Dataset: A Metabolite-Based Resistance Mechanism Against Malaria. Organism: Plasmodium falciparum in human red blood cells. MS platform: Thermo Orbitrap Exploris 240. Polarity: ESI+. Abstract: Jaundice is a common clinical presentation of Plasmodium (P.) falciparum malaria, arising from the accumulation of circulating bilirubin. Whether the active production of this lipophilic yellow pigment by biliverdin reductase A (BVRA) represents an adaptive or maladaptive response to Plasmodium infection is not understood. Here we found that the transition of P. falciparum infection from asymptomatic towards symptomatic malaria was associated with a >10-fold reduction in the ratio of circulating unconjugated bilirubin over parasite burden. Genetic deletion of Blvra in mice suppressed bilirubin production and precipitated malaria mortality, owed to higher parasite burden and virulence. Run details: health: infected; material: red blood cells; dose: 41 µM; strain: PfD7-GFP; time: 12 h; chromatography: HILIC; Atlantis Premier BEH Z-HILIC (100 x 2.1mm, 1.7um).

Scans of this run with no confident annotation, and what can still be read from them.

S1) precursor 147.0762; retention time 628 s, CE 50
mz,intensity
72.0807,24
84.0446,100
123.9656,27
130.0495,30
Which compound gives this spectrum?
[M+H]+ of C5H10N2O3, probably Glutamine, NC(=O)CCC(N)C(=O)O. Estimated probability 0.88.
Peak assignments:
130.0495: C5H8NO3+ (NH3 lost)
84.0446: C4H6NO+ (CH5NO2 lost)
72.0807: C4H10N+ (CHNO3 lost)
Structure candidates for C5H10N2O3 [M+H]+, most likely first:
Glutamine, NC(=O)CCC(N)C(=O)O (0.88)
not listed (0.12)

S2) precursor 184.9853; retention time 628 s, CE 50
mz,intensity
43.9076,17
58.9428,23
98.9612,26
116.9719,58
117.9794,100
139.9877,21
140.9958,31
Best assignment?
Likely inorganic or metal-containing ion. Estimated probability 0.80.

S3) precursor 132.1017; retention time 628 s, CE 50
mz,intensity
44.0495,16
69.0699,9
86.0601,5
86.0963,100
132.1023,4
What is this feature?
[M+H]+ of C6H13NO2; probably Leucine, CC(C)CC(N)C(=O)O or a near isomer. Likely class: Carboxylic acids and derivatives. Estimated probability 0.83.
Peak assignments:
132.1023: C6H14NO2+ precursor
86.0963: C5H12N+ (CH2O2 lost)
86.0601: C4H8NO+ (C2H6O lost)
69.0699: C5H9+ (CH5NO2 lost)
44.0495: C2H6N+ (C4H8O2 lost)
Structure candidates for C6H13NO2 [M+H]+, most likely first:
Leucine, CC(C)CC(N)C(=O)O (0.83)
not listed (0.17)

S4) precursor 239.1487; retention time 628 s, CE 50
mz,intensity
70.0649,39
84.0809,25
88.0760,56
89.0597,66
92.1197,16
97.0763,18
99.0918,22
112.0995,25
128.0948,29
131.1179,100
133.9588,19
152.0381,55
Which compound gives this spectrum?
Not annotated. The spectrum may be mixed.

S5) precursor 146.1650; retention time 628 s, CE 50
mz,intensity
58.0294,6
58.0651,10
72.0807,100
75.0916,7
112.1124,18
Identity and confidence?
[M+H]+ of C7H19N3; probably spermidine, NCCCCNCCCN or a near isomer. Likely class: Organonitrogen compounds. Estimated probability 0.83.
Peak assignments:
75.0916: C3H11N2+ (C4H9N lost)
72.0807: C4H10N+ (C3H10N2 lost)
58.0651: C3H8N+ (C4H12N2 lost)
Structure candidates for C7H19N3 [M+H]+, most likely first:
spermidine, NCCCCNCCCN (0.48)
not listed (0.52)

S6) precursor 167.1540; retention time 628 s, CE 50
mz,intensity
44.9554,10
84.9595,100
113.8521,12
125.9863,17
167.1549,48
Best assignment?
Ion formula probably C10H19N2+. Some main peaks are unassigned, so the spectrum may be mixed. The spectrum may be mixed.

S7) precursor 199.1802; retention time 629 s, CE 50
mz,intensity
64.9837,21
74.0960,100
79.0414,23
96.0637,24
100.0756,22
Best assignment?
C11H23N2O+; most likely C11H22N2O as [M+H]+. No structure assigned. Likely class: Organic carbonic acids and derivatives. Estimated probability 0.71.
Peak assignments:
100.0756: C5H10NO+ (C6H13N lost)
79.0414: C5H5N+•
74.0960: C4H12N+ (C7H11NO lost)
Structure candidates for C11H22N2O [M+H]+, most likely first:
3-cyclohexyl-1,1-diethylurea, CCN(CC)C(=O)NC1CCCCC1 (0.37)
not listed (0.63)

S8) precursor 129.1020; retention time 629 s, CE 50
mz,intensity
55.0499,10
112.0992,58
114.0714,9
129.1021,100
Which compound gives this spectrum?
C6H13N2O+; most likely C6H12N2O as [M+H]+. No structure assigned. Estimated probability 0.72.
Structure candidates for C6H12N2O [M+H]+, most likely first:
N-(3,4,5,6-tetrahydro-2H-azepin-7-yl)hydroxylamine, ONC1=NCCCCC1 (0.07)
1-hydroxy-4,5-dimethyl-2,3-dihydropyrazine, CC1=CN(O)CCN1C (0.04)
1-hydroxy-4,4-dimethylpyrrolidin-2-imine, CC1(C)CC(=N)N(O)C1 (0.03)
not listed (0.86)

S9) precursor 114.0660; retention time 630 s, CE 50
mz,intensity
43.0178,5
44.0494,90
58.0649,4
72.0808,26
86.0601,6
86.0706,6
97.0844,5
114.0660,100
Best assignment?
[M+H]+ of C4H7N3O, probably Creatinine, CN1CC(=O)NC1=N. Likely class: Carboxylic acids and derivatives. Estimated probability 0.87.
Peak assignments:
114.0660: C4H8N3O+ precursor
86.0706: C3H8N3+ (CO lost)
58.0649: C3H8N+ (CN2O lost)
44.0494: C2H6N+ (C2H2N2O lost)
43.0178: C2H3O+ (C2H5N3 lost)
Structure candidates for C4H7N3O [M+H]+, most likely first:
Creatinine, CN1CC(=O)NC1=N (0.87)
not listed (0.13)

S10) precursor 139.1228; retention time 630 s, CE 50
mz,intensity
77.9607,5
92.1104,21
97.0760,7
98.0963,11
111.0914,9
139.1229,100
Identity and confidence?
The ion is C8H15N2+. Estimated probability 0.99.
Peak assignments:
139.1229: C8H15N2+ precursor
111.0914: C6H11N2+ (C2H4 lost)
98.0963: C6H12N+ (C2H3N lost)
97.0760: C5H9N2+ (C3H6 lost)

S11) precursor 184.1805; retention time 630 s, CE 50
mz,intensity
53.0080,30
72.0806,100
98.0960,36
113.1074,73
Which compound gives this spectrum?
C10H22N3+; most likely C10H21N3 as [M+H]+. No structure assigned. Estimated probability 0.78.
Peak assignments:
113.1074: C6H13N2+ (C4H9N lost)
98.0960: C6H12N+ (C4H10N2 lost)
72.0806: C4H10N+ (C6H12N2 lost)

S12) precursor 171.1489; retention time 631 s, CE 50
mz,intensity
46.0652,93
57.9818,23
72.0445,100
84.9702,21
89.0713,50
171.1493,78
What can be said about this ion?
C9H19N2O+; most likely C9H18N2O as [M+H]+. No structure assigned. Likely class: Organic carbonic acids and derivatives. Estimated probability 0.84.
Peak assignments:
171.1493: C9H19N2O+ precursor
89.0713: C3H9N2O+ (C6H10 lost)
72.0445: C3H6NO+ (C6H13N lost)
46.0652: C2H8N+ (C7H11NO lost)
Structure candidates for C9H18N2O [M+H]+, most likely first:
3-Cyclohexyl-1,1-dimethylurea, CN(C)C(=O)NC1CCCCC1 (0.15)
not listed (0.85)

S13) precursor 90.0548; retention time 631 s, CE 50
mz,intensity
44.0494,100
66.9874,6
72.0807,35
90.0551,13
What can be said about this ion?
C3H8NO2+; most likely C3H7NO2 as [M+H]+. No structure assigned. Estimated probability 0.76.
Peak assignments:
90.0551: C3H8NO2+ precursor
44.0494: C2H6N+ (CH2O2 lost)
Structure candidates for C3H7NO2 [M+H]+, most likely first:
Alanine, CC(N)C(=O)O (0.30)
Sarcosine, CNCC(=O)O (0.04)
beta-Alanine, NCCC(=O)O (0.04)
not listed (0.62)

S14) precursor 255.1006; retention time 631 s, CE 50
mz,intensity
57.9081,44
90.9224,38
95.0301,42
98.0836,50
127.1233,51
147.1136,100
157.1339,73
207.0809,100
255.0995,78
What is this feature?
Ion formula probably C8H19N2O5S+. A better scan would help confirm this. Estimated probability 0.77.
Peak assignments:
255.0995: C8H19N2O5S+ precursor
157.1339: C8H17N2O+ (H2O4S lost)
147.1136: C6H15N2O2+ (C2H4O3S lost)
127.1233: C7H15N2+ (CH4O5S lost)

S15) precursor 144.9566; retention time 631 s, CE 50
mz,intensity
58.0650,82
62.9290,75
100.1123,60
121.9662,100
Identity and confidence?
Likely inorganic or metal-containing ion. Estimated probability 0.80. The spectrum may be mixed.

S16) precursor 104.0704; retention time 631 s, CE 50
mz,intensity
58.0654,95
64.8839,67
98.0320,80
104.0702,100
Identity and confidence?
C4H10NO2+; most likely C4H9NO2 as [M+H]+. No structure assigned.

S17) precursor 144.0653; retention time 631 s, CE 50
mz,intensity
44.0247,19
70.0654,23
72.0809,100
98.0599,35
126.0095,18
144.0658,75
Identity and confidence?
[M+H]+ of C6H9NO3; best candidate, uncertain: Trimethadione, CN1C(=O)OC(C)(C)C1=O. Estimated probability 0.51. The spectrum may be mixed.
Peak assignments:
144.0658: C6H10NO3+ precursor
98.0599: C5H8NO+ (CH2O2 lost)
72.0809: C4H10N+ (C2O3 lost)
70.0654: C4H8N+ (C2H2O3 lost)
Structure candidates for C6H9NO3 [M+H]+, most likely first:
Trimethadione, CN1C(=O)OC(C)(C)C1=O (0.51)
not listed (0.49)

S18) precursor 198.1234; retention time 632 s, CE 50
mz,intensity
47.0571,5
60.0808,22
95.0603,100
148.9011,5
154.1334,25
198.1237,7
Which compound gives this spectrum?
[M+H]+ of C9H15N3O2, probably Hercynine, C[N+](C)(C)C(Cc1cnc[nH]1)C(=O)[O-]. Likely class: Carboxylic acids and derivatives. Estimated probability 0.70.
Peak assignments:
198.1237: C9H16N3O2+ precursor
154.1334: C8H16N3+ (CO2 lost)
95.0603: C5H7N2+ (C4H9NO2 lost)
60.0808: C3H10N+ protonated trimethylamine
Structure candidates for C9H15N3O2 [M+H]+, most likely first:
Hercynine, C[N+](C)(C)C(Cc1cnc[nH]1)C(=O)[O-] (0.70)
not listed (0.30)

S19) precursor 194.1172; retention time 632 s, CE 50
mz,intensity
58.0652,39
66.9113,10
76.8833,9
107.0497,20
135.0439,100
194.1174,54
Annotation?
Losses from the precursor: C3H9N to 135.0439.

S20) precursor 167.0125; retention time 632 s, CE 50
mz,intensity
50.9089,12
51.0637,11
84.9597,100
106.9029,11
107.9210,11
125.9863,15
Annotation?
Likely inorganic or metal-containing ion. Estimated probability 0.65.

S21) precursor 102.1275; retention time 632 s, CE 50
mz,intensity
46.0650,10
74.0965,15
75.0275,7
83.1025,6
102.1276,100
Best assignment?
[M+H]+ of C6H15N; best candidate, uncertain: Triethylamine, CCN(CC)CC. Likely class: Organonitrogen compounds. Estimated probability 0.51.
Peak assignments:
102.1276: C6H16N+ precursor
74.0965: C4H12N+ (C2H4 lost)
46.0650: C2H8N+ (C4H8 lost)
Structure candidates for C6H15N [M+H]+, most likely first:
Triethylamine, CCN(CC)CC (0.51)
hexylamine, CCCCCCN (0.06)
not listed (0.43)

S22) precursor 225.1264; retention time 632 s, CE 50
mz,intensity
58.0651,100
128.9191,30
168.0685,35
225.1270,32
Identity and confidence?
Ion formula probably C8H21N2O3S+. Estimated probability 0.89.
Peak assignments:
225.1270: C8H21N2O3S+ precursor
168.0685: C5H14NO3S+ (C3H7N lost)
58.0651: C3H8N+ (C5H13NO3S lost)
